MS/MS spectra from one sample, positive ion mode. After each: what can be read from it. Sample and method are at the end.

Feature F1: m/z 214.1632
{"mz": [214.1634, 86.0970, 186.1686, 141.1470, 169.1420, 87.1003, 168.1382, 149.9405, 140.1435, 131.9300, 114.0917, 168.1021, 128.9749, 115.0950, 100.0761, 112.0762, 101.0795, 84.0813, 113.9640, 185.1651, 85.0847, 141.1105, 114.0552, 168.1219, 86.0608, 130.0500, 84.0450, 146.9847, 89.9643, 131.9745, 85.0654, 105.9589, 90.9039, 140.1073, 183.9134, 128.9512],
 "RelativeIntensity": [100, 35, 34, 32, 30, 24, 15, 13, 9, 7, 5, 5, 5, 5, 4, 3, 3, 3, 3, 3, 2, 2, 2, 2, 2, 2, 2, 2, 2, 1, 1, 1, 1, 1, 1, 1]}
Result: Precursor loses CO to 186.1686, CH3NO to 169.1420. Small ions: 140.1435 C9H18N+, 86.0970 C5H12N+, 84.0813 C5H10N+. Retention time: 0.2 min.

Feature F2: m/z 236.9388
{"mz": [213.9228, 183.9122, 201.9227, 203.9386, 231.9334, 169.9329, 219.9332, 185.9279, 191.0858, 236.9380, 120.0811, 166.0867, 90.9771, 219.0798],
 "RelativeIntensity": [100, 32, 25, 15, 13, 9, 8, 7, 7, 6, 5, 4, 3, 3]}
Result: Likely inorganic or metal-containing ion. Retention time: 0.2 min.

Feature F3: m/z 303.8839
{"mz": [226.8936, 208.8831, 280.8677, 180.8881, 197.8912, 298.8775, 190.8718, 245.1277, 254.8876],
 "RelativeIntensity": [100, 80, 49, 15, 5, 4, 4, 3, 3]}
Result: Likely inorganic or metal-containing ion. Retention time: 0.2 min.

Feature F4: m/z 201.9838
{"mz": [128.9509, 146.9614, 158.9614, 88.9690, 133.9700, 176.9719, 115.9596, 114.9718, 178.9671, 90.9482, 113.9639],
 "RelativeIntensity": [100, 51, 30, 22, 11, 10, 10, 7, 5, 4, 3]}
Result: Likely inorganic or metal-containing ion. Retention time: 0.2 min.

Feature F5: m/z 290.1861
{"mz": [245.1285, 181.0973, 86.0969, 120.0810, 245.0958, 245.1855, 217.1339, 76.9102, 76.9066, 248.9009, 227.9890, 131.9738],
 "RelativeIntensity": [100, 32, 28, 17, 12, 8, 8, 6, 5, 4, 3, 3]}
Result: Formula candidates: C16H24N3O2+ 0.62. If right, neutral C16H23N3O2, [M+H]+. Assuming C16H24N3O2+: assigned ions: 245.1285 C14H17N2O2+, 217.1339 C13H17N2O+, 181.0973 C9H13N2O2+, 120.0810 C8H10N+, 86.0969 C5H12N+. Precursor loses C2H7N to 245.1285. Retention time: 0.3 min.

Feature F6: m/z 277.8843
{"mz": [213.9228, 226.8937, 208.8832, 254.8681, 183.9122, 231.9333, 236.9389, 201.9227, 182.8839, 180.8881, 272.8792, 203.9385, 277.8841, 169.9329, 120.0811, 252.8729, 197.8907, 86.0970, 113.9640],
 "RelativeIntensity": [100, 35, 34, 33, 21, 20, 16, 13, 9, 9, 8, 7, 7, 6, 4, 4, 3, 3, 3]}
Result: Likely inorganic or metal-containing ion. Retention time: 0.3 min.

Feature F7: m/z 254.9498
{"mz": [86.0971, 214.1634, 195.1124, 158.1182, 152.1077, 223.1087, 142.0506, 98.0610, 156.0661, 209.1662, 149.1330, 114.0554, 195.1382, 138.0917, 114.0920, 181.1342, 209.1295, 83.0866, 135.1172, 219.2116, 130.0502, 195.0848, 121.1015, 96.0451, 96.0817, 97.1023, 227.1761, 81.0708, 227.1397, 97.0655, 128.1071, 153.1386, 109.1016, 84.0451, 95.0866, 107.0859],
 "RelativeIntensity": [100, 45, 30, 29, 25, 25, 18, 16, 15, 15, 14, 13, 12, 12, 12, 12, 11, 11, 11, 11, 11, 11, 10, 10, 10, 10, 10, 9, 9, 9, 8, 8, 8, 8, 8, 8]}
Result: Likely inorganic or metal-containing ion. A better scan would help confirm this. Retention time: 0.3 min.

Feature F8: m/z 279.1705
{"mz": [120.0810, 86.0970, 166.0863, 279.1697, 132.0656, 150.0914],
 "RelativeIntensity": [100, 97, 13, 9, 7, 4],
 "ann": ["C8H10N+ (loss of C7H13NO3)", "C5H12N+ (loss of C10H11NO3)", "C9H12NO2+ (loss of C6H11NO)", "precursor", "C5H10NO3+ (loss of C10H13N)", ""]}
Result: [M+H]+ of C15H22N2O3; probably H-Leu-Phe-OH, CC(C)CC(N)C(=O)NC(Cc1ccccc1)C(=O)O or a near isomer. Likely class: Carboxylic acids and derivatives. Retention time: 0.4 min.
Chance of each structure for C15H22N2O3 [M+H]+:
H-Leu-Phe-OH, CC(C)CC(N)C(=O)NC(Cc1ccccc1)C(=O)O: 0.26
H-Ile-Phe, CCC(C)C(N)C(=O)NC(Cc1ccccc1)C(=O)O: 0.06
not listed: 0.68

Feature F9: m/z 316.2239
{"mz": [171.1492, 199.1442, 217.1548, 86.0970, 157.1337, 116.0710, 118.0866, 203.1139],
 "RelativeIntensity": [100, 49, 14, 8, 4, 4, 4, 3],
 "ann": ["C9H19N2O+ (loss of C6H11NO3)", "C10H19N2O2+ (loss of C5H11NO2)", "C10H21N2O3+ (loss of C5H9NO)", "C5H12N+", "C8H17N2O+ (loss of C7H13NO3)", "", "", ""]}
Result: [M+H]+ of C15H29N3O4; a weak lead is CC(C)C(N)C(=O)NC(C(=O)NC(C(=O)O)C(C)C)C(C)C or something close to it. Retention time: 0.4 min.
Chance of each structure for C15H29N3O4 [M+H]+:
CC(C)C(N)C(=O)NC(C(=O)NC(C(=O)O)C(C)C)C(C)C: 0.42
not listed: 0.58

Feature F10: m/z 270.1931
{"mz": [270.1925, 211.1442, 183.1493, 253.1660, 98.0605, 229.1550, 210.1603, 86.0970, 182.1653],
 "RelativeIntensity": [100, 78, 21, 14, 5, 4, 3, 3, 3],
 "ann": ["precursor", "C11H19N2O2+ (loss of CH5N3)", "C10H19N2O+ (loss of C2H5N3O)", "C12H21N4O2+ (loss of NH3)", "C5H8NO+ (loss of C7H16N4O)", "", "C11H20N3O+ (loss of CH4N2O)", "C5H12N+ (loss of C7H12N4O2)", ""]}
Result: [M+H]+ of C12H23N5O2; a weak lead is cyclo(L-Leu-Arg), CC(C)CC1NC(=O)C(CCCNC(=N)N)NC1=O or something close to it. Likely class: Carboxylic acids and derivatives. Retention time: 0.4 min.
Chance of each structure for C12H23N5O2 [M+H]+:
cyclo(L-Leu-Arg), CC(C)CC1NC(=O)C(CCCNC(=N)N)NC1=O: 0.36
CCC(C)C1NC(=O)C(CCCNC(=N)N)NC1=O (in silico): 0.08
not listed: 0.56

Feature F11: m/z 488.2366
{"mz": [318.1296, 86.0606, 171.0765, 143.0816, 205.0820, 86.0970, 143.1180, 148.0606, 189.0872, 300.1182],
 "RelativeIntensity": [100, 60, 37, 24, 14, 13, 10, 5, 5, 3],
 "ann": ["C12H20N3O7+ (loss of C8H14N2O2)", "C4H8NO+", "C7H11N2O3+", "C6H11N2O2+", "C7H13N2O5+", "C5H12N+", "C7H15N2O+", "C5H10NO4+", "C7H13N2O4+", ""]}
Result: [M+H]+ of C20H33N5O9; a weak lead is CC(C)CC(NC(=O)CN)C(=O)N1CC(O)CC1C(=O)NCC(=O)NC(CCC(=O)O)C(=O)O or something close to it. Likely class: Carboxylic acids and derivatives. Retention time: 0.4 min.
Chance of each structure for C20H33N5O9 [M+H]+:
CC(C)CC(NC(=O)CN)C(=O)N1CC(O)CC1C(=O)NCC(=O)NC(CCC(=O)O)C(=O)O: 0.41
CCC(C)C(NC(=O)CN)C(=O)N1CC(O)CC1C(=O)NCC(=O)NC(CCC(=O)O)C(=O)O (in silico): 0.04
not listed: 0.55

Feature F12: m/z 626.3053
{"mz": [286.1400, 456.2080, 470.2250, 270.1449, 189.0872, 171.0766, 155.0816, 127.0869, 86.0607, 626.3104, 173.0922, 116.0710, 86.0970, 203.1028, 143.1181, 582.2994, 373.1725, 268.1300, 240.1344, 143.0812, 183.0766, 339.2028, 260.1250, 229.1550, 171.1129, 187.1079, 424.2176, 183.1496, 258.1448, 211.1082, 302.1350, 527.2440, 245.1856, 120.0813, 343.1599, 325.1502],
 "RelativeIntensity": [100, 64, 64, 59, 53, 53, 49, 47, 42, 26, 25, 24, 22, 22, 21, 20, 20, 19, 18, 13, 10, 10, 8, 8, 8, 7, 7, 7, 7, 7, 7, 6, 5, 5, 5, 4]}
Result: Small ions: 173.0922 C7H13N2O3+, 171.1129 C8H15N2O2+, 171.0766 C7H11N2O3+, 155.0816 C7H11N2O2+, 143.1181 C7H15N2O+, 143.0812 C6H11N2O2+, 127.0869 C6H11N2O+, 116.0710 C5H10NO2+, 86.0970 C5H12N+, 86.0607 C4H8NO+. Retention time: 0.4 min.

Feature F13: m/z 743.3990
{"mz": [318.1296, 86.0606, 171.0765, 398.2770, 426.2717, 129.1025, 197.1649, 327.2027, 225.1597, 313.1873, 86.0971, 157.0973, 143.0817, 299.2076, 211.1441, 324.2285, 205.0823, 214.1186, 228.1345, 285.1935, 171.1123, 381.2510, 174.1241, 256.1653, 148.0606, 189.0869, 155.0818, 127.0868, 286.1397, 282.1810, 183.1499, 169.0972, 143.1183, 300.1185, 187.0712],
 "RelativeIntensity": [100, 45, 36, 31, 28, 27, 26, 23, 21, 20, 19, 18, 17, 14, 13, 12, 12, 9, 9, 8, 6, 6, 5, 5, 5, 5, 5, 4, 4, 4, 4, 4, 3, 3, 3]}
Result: Small ions: 171.0765 C7H11N2O3+, 157.0973 C7H13N2O2+, 143.0817 C6H11N2O2+, 129.1025 C6H13N2O+, 86.0971 C5H12N+, 86.0606 C4H8NO+. Retention time: 0.4 min.

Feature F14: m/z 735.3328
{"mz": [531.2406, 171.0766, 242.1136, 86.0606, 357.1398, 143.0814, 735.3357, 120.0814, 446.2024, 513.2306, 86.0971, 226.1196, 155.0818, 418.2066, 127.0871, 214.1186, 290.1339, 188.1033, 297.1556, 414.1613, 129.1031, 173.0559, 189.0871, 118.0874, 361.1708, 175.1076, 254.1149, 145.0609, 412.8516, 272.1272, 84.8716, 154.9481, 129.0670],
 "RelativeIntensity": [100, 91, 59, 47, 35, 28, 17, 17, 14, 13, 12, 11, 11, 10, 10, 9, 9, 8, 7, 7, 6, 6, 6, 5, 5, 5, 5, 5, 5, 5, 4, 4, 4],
 "ann": ["C21H35N6O10+", "C7H11N2O3+", "C10H16N3O4+", "C4H8NO+", "", "C6H11N2O2+", "precursor", "C8H10N+", "", "C21H33N6O9+", "C5H12N+", "C10H16N3O3+", "C7H11N2O2+", "", "C6H11N2O+", "C9H16N3O3+", "C11H20N3O6+", "C7H14N3O3+", "", "", "C6H13N2O+", "C6H9N2O4+", "C7H13N2O4+", "", "", "C7H15N2O3+", "", "C5H9N2O3+", "", "", "", "", "C5H9N2O2+"]}
Result: Likely formula C32H46N8O12 ([M+H]+, ion C32H47N8O12+). Retention time: 0.4 min.
Chance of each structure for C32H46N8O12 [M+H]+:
CC(NC(=O)CNC(=O)C1CC(O)CN1C(=O)C(Cc1ccccc1)NC(=O)CN)C(=O)NC(CC(=O)O)C(=O)NCC(=O)NC(C(=O)O)C(C)C (in silico): 0.14
not listed: 0.86

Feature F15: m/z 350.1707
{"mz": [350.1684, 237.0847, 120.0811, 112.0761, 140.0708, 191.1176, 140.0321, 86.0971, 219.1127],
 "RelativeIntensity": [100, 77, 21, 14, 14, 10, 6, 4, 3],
 "ann": ["precursor", "C9H14N2NaO4+ (loss of C6H11NO)", "C8H10N+", "C6H10NO+", "C7H10NO2+", "C11H15N2O+ (loss of C4H10NNaO4)", "C4H7NNaO3+", "C5H12N+", ""]}
Result: Tentative composition C15H25N3NaO5+. This ion alone may not settle the call. Retention time: 0.4 min.

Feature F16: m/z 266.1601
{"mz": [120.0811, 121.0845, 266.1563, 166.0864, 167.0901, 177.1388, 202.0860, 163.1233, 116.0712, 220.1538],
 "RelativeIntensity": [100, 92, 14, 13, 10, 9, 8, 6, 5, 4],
 "ann": ["", "", "", "C9H12NO2+ (loss of C2H12O4)", "", "", "", "", "", "C10H22NO4+ (loss of CH2O2)"]}
Result: Tentative composition C11H24NO6+. The call may need more than this one scan. Retention time: 0.4 min.

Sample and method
Organism: Alteromonas
Acquired on: Q Exactive
This injection: extract: PPL SPE, acidified to pH 2; genotype: wild type; medium: iron-free medium; method: native ESI with post-column iron addition
Project: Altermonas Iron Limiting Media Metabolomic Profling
